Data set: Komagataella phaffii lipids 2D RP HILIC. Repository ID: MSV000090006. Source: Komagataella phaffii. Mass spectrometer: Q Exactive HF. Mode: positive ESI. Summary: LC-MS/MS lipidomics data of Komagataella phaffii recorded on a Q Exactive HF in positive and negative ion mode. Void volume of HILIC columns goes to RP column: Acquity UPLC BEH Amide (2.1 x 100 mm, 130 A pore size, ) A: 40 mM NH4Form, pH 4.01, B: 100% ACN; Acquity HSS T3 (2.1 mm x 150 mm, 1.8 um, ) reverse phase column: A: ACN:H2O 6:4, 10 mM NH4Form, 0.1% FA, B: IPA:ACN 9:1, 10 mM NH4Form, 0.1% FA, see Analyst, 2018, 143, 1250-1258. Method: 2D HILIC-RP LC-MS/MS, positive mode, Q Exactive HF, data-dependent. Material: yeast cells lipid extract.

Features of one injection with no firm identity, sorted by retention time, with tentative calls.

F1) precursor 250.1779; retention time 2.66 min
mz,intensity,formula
79.054,6,C6H7+
81.070,25,C6H9+
87.019,2,
130.025,1,
131.071,1,
170.056,7,
194.118,2,
223.824,1,
232.133,2,
250.178,100,C13H25NNaO2+ precursor
What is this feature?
[M+Na]+ of C13H25NO2; a weak lead is 13-aminotridec-8-enoic acid, NCCCCC=CCCCCCCC(=O)O or something close to it. Another ion of the same compound would help confirm this. Estimated probability 0.62.

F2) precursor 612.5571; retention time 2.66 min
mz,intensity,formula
62.936,4,
104.048,5,
213.916,33,
255.232,100,C16H31O2+
283.263,89,C18H35O2+
331.746,5,
612.554,25,C37H74NO5+ precursor
Which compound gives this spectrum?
Best ion formula, uncertain: C37H74NO5+. Estimated probability 0.86.

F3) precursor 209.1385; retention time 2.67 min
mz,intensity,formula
59.049,53,C3H7O+
89.060,64,C4H9O2+
103.075,100,C5H11O2+ from *CCOCCOC
123.081,7,C8H11O+
133.086,28,C6H13O3+
147.102,8,C7H15O3+ from *CCOCCOCCOC
151.112,11,
173.132,4,
191.143,5,
209.135,6,
Annotation?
[M+H]+ of C9H20O5, probably COCCOCCOCCOCCO. Estimated probability 0.82.
Candidates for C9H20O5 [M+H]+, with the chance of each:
- 0.82 COCCOCCOCCOCCO
- 0.18 none of these

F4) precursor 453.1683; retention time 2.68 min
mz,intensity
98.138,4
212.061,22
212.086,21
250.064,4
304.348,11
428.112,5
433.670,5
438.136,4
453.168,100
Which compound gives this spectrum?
The ion is C24H30KO6+. Another ion of the same compound would help confirm this.

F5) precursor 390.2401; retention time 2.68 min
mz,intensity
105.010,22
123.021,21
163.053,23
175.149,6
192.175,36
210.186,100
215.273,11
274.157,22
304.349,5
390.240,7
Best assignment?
Ranked ion formulas (unconfirmed): C19H37NO5P+, score 0.20.

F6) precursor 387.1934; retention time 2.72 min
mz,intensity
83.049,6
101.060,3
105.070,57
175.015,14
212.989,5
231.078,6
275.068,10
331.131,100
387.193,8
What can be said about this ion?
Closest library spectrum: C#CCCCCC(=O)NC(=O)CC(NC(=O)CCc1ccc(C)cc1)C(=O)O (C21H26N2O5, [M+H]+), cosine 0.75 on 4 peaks; too weak to name it. Ranked ion formulas (unconfirmed): C19H32O6P+, score 0.48. Mass differences fit C4H8 to 331.131. Low-mass fragments fit 105.070 C8H9+.

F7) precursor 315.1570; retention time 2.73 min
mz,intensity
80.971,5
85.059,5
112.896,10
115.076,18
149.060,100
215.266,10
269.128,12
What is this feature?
Low-mass fragments fit 115.076 C6H11O2+.

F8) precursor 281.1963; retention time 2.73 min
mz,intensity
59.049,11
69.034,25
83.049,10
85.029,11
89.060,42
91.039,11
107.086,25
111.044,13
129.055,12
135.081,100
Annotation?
Ranked ion formulas (unconfirmed): C13H29O6+, score 0.75. The first would be C13H28O6 as [M+H]+. Assuming C13H29O6+: assigned ions: 135.081 C9H11O+, 129.055 C6H9O3+, 111.044 C6H7O2+, 107.086 C8H11+, 91.039 C3H7O3+, 89.060 C4H9O2+, 85.029 C4H5O2+, 83.049 C5H7O+, 69.034 C4H5O+, 59.049 C3H7O+.

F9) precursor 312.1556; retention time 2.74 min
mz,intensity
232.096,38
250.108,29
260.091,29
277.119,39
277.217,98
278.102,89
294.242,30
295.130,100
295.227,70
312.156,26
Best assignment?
Ion C14H22N3O5+, likely [M+NH4]+ of C14H18N2O5; structure open.

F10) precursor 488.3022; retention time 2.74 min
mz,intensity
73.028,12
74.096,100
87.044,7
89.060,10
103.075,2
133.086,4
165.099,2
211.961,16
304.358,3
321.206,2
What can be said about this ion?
Low-mass fragments fit 89.060 C4H9O2+, 87.044 C4H7O2+, 74.096 C4H12N+, 73.028 C3H5O2+.

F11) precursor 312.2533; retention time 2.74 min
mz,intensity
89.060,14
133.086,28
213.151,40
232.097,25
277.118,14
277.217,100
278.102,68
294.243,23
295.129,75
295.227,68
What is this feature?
The ion is C18H34NO3+.

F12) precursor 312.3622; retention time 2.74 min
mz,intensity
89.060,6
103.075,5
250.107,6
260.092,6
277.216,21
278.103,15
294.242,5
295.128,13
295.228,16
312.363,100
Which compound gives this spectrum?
Low-mass fragments fit 103.075 C5H11O2+, 89.060 C4H9O2+. Possible markers: 89.060 (polyethylene glycol unit).

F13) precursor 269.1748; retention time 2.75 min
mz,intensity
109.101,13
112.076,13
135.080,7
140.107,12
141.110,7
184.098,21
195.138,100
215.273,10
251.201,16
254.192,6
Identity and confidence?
Low-mass fragments fit 109.101 C8H13+.

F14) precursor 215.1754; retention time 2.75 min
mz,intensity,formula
74.060,10,C3H8NO+
88.076,28,C4H10NO+
112.076,14,C6H10NO+
123.081,2,C8H11O+
123.117,12,C9H15+
138.128,2,C9H16N+
168.138,7,C10H18NO+
169.133,8,C9H17N2O+
198.050,3,
215.176,100,C11H23N2O2+ precursor
What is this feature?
Ion C11H23N2O2+, likely [M+H]+ of C11H22N2O2; structure open. Estimated probability 0.87.
Candidates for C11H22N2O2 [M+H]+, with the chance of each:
- 0.10 N-(1-hydroxy-2,2,6,6-tetramethylpiperidin-4-yl)acetamide, CC(=O)NC1CC(C)(C)N(O)C(C)(C)C1
- 0.90 none of these

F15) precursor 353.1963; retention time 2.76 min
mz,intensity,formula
59.049,25,C3H7O+
99.044,7,C5H7O2+
99.081,5,C6H11O+
103.075,27,C5H11O2+
111.080,7,C7H11O+
123.080,8,C8H11O+
147.081,100,C10H11O+
153.091,6,C9H13O2+
165.092,5,C10H13O2+
171.102,6,C9H15O3+
Identity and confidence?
Ion C19H29O6+, likely [M+H]+ of C19H28O6; structure open. Estimated probability 0.85.

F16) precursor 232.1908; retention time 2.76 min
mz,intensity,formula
88.076,54,C4H10NO+
106.086,100,C4H12NO2+ from *N(CCO)CCO
127.112,3,
171.138,35,C10H19O2+
174.128,10,
186.137,3,
214.180,2,
232.191,13,C12H26NO3+ precursor
Annotation?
[M+H]+ of C12H25NO3, probably N,N-bis(2-hydroxyethyl)octanamide, CCCCCCCC(=O)N(CCO)CCO. Estimated probability 0.78.
Candidates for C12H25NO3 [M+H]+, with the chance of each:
- 0.78 N,N-bis(2-hydroxyethyl)octanamide, CCCCCCCC(=O)N(CCO)CCO
- 0.22 none of these

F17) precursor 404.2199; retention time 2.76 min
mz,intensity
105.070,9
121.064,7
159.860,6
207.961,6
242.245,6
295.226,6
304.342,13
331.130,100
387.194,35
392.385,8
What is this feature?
Ranked ion formulas (unconfirmed): C21H30N3O5+, score 0.29; C24H31NNaO3+, score 0.27. Mass differences fit NH3 to 387.194. Low-mass fragments fit 105.070 C8H9+.

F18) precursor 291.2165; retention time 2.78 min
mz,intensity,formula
57.034,100,C3H5O+
59.049,38,C3H7O+
81.070,9,C6H9+
99.081,44,C6H11O+
115.075,10,C6H11O2+
117.091,7,C6H13O2+
133.102,6,C10H13+
147.081,7,C10H11O+
157.123,20,C9H17O2+
215.272,11,
Identity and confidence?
[M+H]+ of C15H30O5; a weak lead is C=CCOCC(C)OCC(C)OCC(C)OCC(C)O or something close to it. Estimated probability 0.51.
Candidates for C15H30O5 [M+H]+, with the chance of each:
- 0.40 C=CCOCC(C)OCC(C)OCC(C)OCC(C)O
- 0.18 2-[2-[2-(2-prop-2-enoxypropoxy)propoxy]propoxy]propan-1-ol, C=CCOC(C)COC(C)COC(C)COC(C)CO
- 0.42 none of these

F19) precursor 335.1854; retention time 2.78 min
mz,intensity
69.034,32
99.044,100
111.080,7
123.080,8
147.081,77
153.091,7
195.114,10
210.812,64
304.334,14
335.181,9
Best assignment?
Low-mass fragments fit 69.034 C4H5O+.

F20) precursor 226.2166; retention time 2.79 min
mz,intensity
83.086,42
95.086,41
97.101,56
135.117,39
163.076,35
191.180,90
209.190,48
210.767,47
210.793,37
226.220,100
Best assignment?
Ranked ion formulas (unconfirmed): C14H28NO+, score 0.76. Assuming C14H28NO+: fragment formulas: 209.190 C14H25O+, 191.180 C14H23+, 97.101 C7H13+, 95.086 C7H11+, 83.086 C6H11+. Mass differences fit NH3 to 209.190, H2O + NH3 to 191.180.

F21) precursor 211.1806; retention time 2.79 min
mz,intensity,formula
83.085,5,C6H11+
86.097,54,C5H12N+
95.086,9,C7H11+
109.101,8,C8H13+
112.076,24,C6H10NO+
119.085,5,C9H11+
129.102,6,C6H13N2O+
151.112,5,C10H15O+
175.149,10,
211.181,100,C12H23N2O+ precursor
What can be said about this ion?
[M+H]+ of C12H22N2O; a weak lead is N-cyclohexylpiperidine-1-carboxamide, O=C(NC1CCCCC1)N1CCCCC1 or something close to it. Estimated probability 0.50.
Candidates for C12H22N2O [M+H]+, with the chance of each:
- 0.27 N-cyclohexylpiperidine-1-carboxamide, O=C(NC1CCCCC1)N1CCCCC1
- 0.73 none of these

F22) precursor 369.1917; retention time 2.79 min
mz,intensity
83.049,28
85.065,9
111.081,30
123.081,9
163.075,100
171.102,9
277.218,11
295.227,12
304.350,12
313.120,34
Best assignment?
Low-mass fragments fit 123.081 C8H11O+, 111.081 C7H11O+, 85.065 C5H9O+, 83.049 C5H7O+.

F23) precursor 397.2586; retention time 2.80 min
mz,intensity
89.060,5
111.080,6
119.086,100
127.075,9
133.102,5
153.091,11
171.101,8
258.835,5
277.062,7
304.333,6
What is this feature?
Ranked ion formulas (unconfirmed): C22H37O6+, score 0.67. The first would be C22H36O6 as [M+H]+. Assuming C22H37O6+: main product ions: 171.101 C9H15O3+, 153.091 C9H13O2+, 127.075 C7H11O2+, 119.086 C9H11+, 111.080 C7H11O+.

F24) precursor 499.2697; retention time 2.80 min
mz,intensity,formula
85.065,10,C5H9O+
111.081,9,C7H11O+
133.101,58,C10H13+
147.080,100,C10H11O+
153.091,27,C9H13O2+
159.021,7,
163.076,34,C10H11O2+
171.102,33,C9H15O3+
213.834,41,
304.346,9,
Which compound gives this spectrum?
Ion C29H39O7+, likely [M+H]+ of C29H38O7; structure open. Estimated probability 0.74.

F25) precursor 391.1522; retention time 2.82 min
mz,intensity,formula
57.070,6,C4H9+
71.086,15,C5H11+
149.024,100,C8H5O3+
167.034,15,C8H7O4+
213.794,3,
Identity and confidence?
Ion C19H28KO6+, likely [M+K]+ of C19H28O6; structure open. Another ion of the same compound would help confirm this. Estimated probability 0.77.

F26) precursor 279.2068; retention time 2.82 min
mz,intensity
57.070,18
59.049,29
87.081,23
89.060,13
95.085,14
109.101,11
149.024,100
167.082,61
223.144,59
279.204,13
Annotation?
Mass differences fit C4H8 to 223.144. Low-mass fragments fit 167.082 C8H11N2O2+, 109.101 C8H13+, 95.085 C7H11+, 89.060 C4H9O2+, 59.049 C3H7O+, 57.070 C4H9+.

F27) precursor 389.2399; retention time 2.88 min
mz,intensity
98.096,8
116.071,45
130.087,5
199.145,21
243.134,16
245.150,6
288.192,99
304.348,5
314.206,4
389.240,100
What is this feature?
Ranked ion formulas (unconfirmed): C17H33N4O6+, score 0.34. Low-mass fragments fit 116.071 C5H10NO2+, 98.096 C6H12N+.

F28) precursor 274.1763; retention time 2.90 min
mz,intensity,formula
84.081,4,
116.071,19,C5H10NO2+
128.071,55,C6H10NO2+
130.086,16,C6H12NO2+
147.113,3,
173.129,100,C8H17N2O2+
185.129,8,C9H17N2O2+
199.144,3,
242.150,5,C11H20N3O3+
274.176,54,C12H24N3O4+ precursor
Which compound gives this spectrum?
Best ion formula, uncertain: C12H24N3O4+. Estimated probability 0.80.

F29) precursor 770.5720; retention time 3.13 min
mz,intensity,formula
67.054,4,
72.081,17,C4H10N+
83.086,4,C6H11+
95.085,5,C7H11+
121.102,4,C9H13+
170.058,27,C4H13NO4P+
265.253,9,C18H33O+
304.328,7,
304.370,5,
601.520,100,C39H69O4+
Best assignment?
Ion C43H81NO8P+, likely [M+H]+ of C43H80NO8P; structure open. Estimated probability 0.97.
Candidates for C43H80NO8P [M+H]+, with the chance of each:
- 0.30 PE-NMe2(18:2(9Z,12Z)/18:1(9Z)), CCCCCC=CCC=CCCCCCCCC(=O)OCC(COP(=O)(O)OCCN(C)C)OC(=O)CCCCCCCC=CCCCCCCCC
- 0.06 PE-NMe2(16:1(9Z)/20:2(11Z,14Z)), CCCCCC=CCC=CCCCCCCCCCC(=O)OC(COC(=O)CCCCCCCC=CCCCCCC)COP(=O)(O)OCCN(C)C
- 0.05 PE-NMe2(20:2(11Z,14Z)/16:1(9Z)), CCCCCC=CCC=CCCCCCCCCCC(=O)OCC(COP(=O)(O)OCCN(C)C)OC(=O)CCCCCCCC=CCCCCCC
- 0.04 PE-NMe2(14:1(9Z)/22:2(13Z,16Z)), CCCCC=CCCCCCCCC(=O)OCC(COP(=O)(O)OCCN(C)C)OC(=O)CCCCCCCCCCCC=CCC=CCCCCC
- 0.04 PE-NMe2(22:2(13Z,16Z)/14:1(9Z)), CCCCC=CCCCCCCCC(=O)OC(COC(=O)CCCCCCCCCCCC=CCC=CCCCCC)COP(=O)(O)OCCN(C)C
- 0.51 none of these

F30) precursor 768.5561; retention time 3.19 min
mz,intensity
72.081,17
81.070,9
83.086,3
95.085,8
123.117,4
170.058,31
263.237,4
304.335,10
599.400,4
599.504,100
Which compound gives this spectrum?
Low-mass fragments fit 95.085 C7H11+, 81.070 C6H9+, 72.081 C4H10N+.

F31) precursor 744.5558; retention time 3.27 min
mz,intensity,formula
72.081,15,C4H10N+
81.070,5,C6H9+
95.085,4,C7H11+
109.101,5,C8H13+
121.101,3,
170.058,29,C4H13NO4P+
237.222,5,C16H29O+
265.253,3,
304.338,14,
575.503,100,C37H67O4+
What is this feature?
Ion C41H79NO8P+, likely [M+H]+ of C41H78NO8P; structure open. Estimated probability 0.95.
Candidates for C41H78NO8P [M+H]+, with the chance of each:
- 0.15 CCCCCCC=CCCCCCCCCCC(=O)OC(COC(=O)CCCCCCCC=CCCCCCC)COP(=O)(O)OCCN(C)C
- 0.11 CCCCCCC=CCCCCCCCC(=O)OC(COC(=O)CCCCCCCC=CCCCCCCCC)COP(=O)(O)OCCN(C)C
- 0.74 none of these

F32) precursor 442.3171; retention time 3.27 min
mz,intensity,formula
109.065,16,C7H9O+
111.080,24,C7H11O+
127.075,25,C7H11O2+
153.091,50,C9H13O2+
171.102,100,C9H15O3+
189.111,15,
213.148,23,C12H21O3+
231.160,7,C12H23O4+
249.169,24,C12H25O5+
304.347,9,
Best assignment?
Best ion formula, uncertain: C24H44NO6+. Estimated probability 0.83.

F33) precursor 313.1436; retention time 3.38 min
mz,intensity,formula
91.054,100,C7H7+
105.975,2,
149.023,49,C8H5O3+
304.346,3,
Annotation?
[M+H]+ of C19H20O4; probably Benzyl butyl phthalate, CCCCOC(=O)c1ccccc1C(=O)OCc1ccccc1 or a near isomer. Likely class: Benzene and substituted derivatives. Estimated probability 0.90.
Candidates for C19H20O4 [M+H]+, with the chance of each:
- 0.90 Benzyl butyl phthalate, CCCCOC(=O)c1ccccc1C(=O)OCc1ccccc1
- 0.10 none of these

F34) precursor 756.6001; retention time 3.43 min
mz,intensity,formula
213.759,19,
259.243,9,C19H31+
276.269,100,C19H34N+
294.281,7,C19H36NO+
300.291,25,C18H38NO2+
304.358,5,
396.346,9,C24H46NO3+
479.880,5,
535.003,5,
558.525,10,C37H68NO2+
Annotation?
Ion C43H82NO9+, likely [M+H]+ of C43H81NO9; structure open. Likely class: Sphingolipids. Estimated probability 0.91.
